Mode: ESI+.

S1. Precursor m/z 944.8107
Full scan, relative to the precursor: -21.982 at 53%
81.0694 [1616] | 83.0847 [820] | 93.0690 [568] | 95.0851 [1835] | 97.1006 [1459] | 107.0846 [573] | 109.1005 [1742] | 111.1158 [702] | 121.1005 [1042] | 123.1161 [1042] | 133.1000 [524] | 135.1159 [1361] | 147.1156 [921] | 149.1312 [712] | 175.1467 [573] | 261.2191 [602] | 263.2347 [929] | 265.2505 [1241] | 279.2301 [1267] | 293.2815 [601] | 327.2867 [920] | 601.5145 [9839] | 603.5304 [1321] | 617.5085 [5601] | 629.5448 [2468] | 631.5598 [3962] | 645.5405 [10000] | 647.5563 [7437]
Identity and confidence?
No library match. No formula scored well. Low-mass fragments fit 149.1312 C11H17+, 147.1156 C11H15+, 135.1159 C10H15+, 133.1000 C10H13+, 123.1161 C9H15+, 121.1005 C9H13+, 111.1158 C8H15+, 109.1005 C8H13+, 107.0846 C8H11+, 97.1006 C7H13+, 95.0851 C7H11+, 93.0690 C7H9+, 83.0847 C6H11+, 81.0694 C6H9+. tR 14.1 min. Energy setting: 27.

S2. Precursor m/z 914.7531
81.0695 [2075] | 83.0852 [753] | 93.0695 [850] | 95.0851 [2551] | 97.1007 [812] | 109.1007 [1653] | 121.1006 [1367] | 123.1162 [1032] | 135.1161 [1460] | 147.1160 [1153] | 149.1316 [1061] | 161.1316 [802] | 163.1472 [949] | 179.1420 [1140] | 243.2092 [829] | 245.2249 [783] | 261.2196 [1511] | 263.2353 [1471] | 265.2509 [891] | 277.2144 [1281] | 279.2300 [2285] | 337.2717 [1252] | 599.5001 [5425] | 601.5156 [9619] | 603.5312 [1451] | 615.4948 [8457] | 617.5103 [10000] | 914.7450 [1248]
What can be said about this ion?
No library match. No formula scored well. Low-mass fragments fit 163.1472 C12H19+, 161.1316 C12H17+, 149.1316 C11H17+, 147.1160 C11H15+, 135.1161 C10H15+, 123.1162 C9H15+, 121.1006 C9H13+, 109.1007 C8H13+, 97.1007 C7H13+, 95.0851 C7H11+, 93.0695 C7H9+, 83.0852 C6H11+, 81.0695 C6H9+. The spectrum may be mixed. tR 13.7 min. Energy setting: 27.

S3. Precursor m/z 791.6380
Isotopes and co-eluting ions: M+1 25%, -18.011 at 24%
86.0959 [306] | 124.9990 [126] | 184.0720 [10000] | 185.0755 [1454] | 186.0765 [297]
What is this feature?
Composition C44H89NO8P+; not identified further. Likely class: Glycerophospholipids. What was isolated is the M+1 isotope of that ion. tR 13.8 min. Energy setting: 27.

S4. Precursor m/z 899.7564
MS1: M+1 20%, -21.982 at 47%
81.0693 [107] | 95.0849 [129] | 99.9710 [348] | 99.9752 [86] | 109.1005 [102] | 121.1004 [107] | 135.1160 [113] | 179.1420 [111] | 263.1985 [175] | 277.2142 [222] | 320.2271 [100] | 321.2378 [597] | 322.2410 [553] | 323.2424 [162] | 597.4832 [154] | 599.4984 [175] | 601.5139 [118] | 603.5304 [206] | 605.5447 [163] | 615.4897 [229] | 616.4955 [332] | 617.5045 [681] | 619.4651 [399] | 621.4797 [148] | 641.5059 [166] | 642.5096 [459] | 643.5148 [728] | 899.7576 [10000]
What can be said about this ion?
Ion formula probably C55H102NaO7+. What was isolated is the M+2 isotope of that ion. tR 14.2 min. Energy setting: 27.

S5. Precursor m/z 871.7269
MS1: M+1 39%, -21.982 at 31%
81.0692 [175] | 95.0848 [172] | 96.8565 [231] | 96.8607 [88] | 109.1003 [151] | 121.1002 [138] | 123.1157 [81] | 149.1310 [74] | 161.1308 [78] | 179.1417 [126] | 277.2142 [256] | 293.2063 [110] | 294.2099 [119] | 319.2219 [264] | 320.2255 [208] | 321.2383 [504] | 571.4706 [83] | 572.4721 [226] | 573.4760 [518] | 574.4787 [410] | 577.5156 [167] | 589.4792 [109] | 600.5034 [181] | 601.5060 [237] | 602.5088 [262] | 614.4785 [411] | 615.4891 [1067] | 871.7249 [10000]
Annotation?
Ion formula probably C53H98NaO7+. What was isolated is the M+2 isotope of that ion. tR 14.1 min. Energy setting: 27.

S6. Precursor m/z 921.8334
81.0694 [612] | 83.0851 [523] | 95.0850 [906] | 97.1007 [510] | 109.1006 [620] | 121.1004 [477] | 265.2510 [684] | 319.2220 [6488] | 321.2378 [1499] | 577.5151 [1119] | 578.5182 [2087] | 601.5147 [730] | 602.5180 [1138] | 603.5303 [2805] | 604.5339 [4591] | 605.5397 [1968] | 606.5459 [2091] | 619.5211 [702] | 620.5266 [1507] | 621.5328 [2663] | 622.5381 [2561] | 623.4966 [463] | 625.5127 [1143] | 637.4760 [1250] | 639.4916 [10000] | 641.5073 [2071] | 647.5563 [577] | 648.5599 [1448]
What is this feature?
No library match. No formula scored well. Low-mass fragments fit 109.1006 C8H13+, 97.1007 C7H13+, 95.0850 C7H11+, 83.0851 C6H11+, 81.0694 C6H9+. The spectrum may be mixed. tR 14.2 min. Energy setting: 27.

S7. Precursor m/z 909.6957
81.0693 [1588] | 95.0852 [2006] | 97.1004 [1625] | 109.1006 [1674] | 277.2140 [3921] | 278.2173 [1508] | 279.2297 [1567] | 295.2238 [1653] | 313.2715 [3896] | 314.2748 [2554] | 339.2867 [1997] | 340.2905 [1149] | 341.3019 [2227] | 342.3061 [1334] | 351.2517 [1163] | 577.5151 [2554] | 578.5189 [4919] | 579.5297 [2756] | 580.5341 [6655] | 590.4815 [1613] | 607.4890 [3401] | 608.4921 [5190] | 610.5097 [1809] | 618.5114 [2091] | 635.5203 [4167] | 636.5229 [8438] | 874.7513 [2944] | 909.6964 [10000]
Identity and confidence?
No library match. No formula scored well. Low-mass fragments fit 109.1006 C8H13+, 97.1004 C7H13+, 95.0852 C7H11+, 81.0693 C6H9+. The spectrum may be mixed. tR 13.8 min. Energy setting: 27.

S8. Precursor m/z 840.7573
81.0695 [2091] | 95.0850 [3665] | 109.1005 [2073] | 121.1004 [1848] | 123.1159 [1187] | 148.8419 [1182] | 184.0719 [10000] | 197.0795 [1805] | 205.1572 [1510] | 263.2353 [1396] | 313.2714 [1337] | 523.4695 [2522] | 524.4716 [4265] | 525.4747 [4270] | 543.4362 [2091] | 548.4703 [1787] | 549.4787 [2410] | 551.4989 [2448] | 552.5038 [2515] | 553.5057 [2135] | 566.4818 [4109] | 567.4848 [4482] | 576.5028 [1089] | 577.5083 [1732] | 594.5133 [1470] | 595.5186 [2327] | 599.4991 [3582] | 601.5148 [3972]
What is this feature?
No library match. No formula scored well. Low-mass fragments fit 123.1159 C9H15+, 121.1004 C9H13+, 109.1005 C8H13+, 95.0850 C7H11+, 81.0695 C6H9+. The spectrum may be mixed. tR 14.0 min. Energy setting: 27.

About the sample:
Source: Helicoverpa armigera
Instrument: Thermo Fusion Tribrid Orbitrap
Material: whole larvae
Treatment: artificial diet (control)
Method: positive mode
Time: late response (48 h)
Medium: artificial diet
Sample: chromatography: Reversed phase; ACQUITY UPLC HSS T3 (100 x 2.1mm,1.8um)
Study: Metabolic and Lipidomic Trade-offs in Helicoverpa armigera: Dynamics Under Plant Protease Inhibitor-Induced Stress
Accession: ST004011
